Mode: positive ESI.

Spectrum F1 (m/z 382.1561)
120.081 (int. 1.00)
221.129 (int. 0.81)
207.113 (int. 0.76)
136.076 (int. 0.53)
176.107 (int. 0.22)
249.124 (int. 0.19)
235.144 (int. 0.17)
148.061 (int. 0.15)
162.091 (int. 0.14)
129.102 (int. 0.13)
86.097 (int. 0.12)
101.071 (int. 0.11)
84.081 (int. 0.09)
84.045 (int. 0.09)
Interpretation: By mass alone: 136.076 C8H10NO+, 129.102 C6H13N2O+, 120.081 C8H10N+, 101.071 C4H9N2O+, 86.097 C5H12N+, 84.081 C5H10N+, 84.045 C4H6NO+. Possible markers: 136.076 (tyrosine immonium), 120.081 (phenylalanine immonium). Retention time: 1.1 min.

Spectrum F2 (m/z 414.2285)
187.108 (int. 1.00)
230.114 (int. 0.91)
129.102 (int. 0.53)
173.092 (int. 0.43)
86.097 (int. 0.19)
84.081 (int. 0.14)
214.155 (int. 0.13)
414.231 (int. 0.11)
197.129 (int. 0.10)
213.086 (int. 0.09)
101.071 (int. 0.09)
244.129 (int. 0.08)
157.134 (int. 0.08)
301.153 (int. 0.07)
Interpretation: By mass alone: 173.092 C7H13N2O3+, 157.134 C8H17N2O+, 129.102 C6H13N2O+, 101.071 C4H9N2O+, 86.097 C5H12N+, 84.081 C5H10N+. Possible markers: 86.097 (leucine or isoleucine immonium). Retention time: 1.1 min.

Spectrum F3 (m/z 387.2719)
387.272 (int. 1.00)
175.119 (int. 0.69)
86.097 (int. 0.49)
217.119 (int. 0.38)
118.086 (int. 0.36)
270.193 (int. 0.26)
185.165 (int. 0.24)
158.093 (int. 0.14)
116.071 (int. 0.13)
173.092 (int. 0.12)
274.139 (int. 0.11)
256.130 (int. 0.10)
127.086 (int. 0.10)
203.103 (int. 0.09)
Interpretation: [M+H]+ of C17H34N6O4; a weak lead is VIR, CCC(C)C(NC(=O)C(N)C(C)C)C(=O)NC(CCCN=C(N)N)C(=O)O or something close to it. Likely class: Polypeptides. (p = 0.51). Retention time: 1.2 min.
Assigned peaks: 387.272 precursor; 274.139 C9H18N6O4+•; 270.193 C12H24N5O2+; 256.130 C11H18N3O4+; 217.119 C9H17N2O4+; 203.103 C8H15N2O4+; 185.165 C10H21N2O+; 175.119 C6H15N4O2+; 173.092 C7H13N2O3+; 158.093 C6H12N3O2+; 127.086 C6H11N2O+; 118.086 C5H12NO2+; 116.071 C5H10NO2+; 86.097 C5H12N+

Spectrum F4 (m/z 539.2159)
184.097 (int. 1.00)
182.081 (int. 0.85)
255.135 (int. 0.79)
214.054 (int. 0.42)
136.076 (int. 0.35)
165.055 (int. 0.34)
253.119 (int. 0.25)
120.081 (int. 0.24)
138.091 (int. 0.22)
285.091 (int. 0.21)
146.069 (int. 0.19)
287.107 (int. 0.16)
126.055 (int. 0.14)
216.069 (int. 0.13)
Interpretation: By mass alone: 138.091 C8H12NO+, 120.081 C8H10N+. Possible markers: 120.081 (phenylalanine immonium). Retention time: 1.2 min.

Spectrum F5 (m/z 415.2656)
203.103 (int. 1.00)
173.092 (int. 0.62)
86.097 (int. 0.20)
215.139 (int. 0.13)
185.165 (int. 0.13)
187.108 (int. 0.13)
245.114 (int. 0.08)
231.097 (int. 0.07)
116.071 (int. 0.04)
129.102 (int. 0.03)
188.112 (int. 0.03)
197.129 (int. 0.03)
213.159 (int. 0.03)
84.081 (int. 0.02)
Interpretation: By mass alone: 173.092 C7H13N2O3+, 86.097 C5H12N+. Possible markers: 86.097 (leucine or isoleucine immonium). Retention time: 1.6 min.

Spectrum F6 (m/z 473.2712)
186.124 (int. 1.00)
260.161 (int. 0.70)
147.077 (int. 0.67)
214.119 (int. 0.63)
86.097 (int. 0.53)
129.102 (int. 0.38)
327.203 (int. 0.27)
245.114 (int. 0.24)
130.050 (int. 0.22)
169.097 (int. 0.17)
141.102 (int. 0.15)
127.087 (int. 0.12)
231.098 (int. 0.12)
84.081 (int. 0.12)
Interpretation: Best ion formula, uncertain: C20H37N6O7+. This ion alone may not settle the call. (p = 0.70). Retention time: 1.6 min.
Assigned peaks: 327.203 C15H27N4O4+; 260.161 C11H22N3O4+; 214.119 C9H16N3O3+; 186.124 C8H16N3O2+; 169.097 C8H13N2O2+; 147.077 C5H11N2O3+; 141.102 C7H13N2O+; 130.050 C5H8NO3+; 129.102 C6H13N2O+; 127.087 C6H11N2O+; 86.097 C5H12N+; 84.081 C5H10N+

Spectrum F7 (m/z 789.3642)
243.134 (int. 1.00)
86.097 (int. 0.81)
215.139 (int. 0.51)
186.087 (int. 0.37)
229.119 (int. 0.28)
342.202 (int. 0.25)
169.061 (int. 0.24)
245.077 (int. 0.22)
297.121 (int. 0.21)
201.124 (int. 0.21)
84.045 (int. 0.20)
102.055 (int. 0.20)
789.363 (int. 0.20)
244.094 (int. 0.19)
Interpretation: By mass alone: 169.061 C7H9N2O3+, 102.055 C4H8NO2+, 86.097 C5H12N+, 84.045 C4H6NO+. Possible markers: 86.097 (leucine or isoleucine immonium), 84.045 (glutamate or glutamine fragment). Retention time: 1.7 min.

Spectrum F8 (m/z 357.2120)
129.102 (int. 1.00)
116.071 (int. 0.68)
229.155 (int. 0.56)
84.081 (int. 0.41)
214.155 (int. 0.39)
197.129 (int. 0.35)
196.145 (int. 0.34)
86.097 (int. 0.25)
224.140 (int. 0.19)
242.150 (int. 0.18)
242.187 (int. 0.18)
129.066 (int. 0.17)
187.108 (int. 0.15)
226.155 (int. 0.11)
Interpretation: Best ion formula, uncertain: C16H29N4O5+. This scan alone may not settle the call. (p = 0.65). Retention time: 1.7 min.
Assigned peaks: 242.187 C12H24N3O2+; 242.150 C11H20N3O3+; 229.155 C11H21N2O3+; 226.155 C11H20N3O2+; 224.140 C11H18N3O2+; 214.155 C10H20N3O2+; 197.129 C10H17N2O2+; 196.145 C10H18N3O+; 187.108 C8H15N2O3+; 129.102 C6H13N2O+; 129.066 C5H9N2O2+; 116.071 C5H10NO2+; 86.097 C5H12N+; 84.081 C5H10N+

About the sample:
Species: Bacillus subtilis
Instrument: Q Exactive
Study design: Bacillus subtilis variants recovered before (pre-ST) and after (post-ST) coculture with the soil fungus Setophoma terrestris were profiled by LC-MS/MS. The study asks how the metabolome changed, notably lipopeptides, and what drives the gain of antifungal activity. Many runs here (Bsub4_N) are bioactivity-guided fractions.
Title: Bacillus-Fungus interaction IV
